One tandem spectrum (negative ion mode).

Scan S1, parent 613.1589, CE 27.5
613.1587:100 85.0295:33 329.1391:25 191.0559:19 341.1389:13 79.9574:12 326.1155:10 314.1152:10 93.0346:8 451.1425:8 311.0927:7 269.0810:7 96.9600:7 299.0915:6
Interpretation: By mass alone: 93.0346 C6H5O-, 85.0295 C4H5O2-. Often a marker: 93.0346 (phenolate); isomers are possible. Formula: undetermined. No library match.

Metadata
Organism listed for the study: Camellia sinensis
MS platform: Q Exactive
Project: Reference metabolome of Camellia sinensis, several tissues, redundant spectra removed
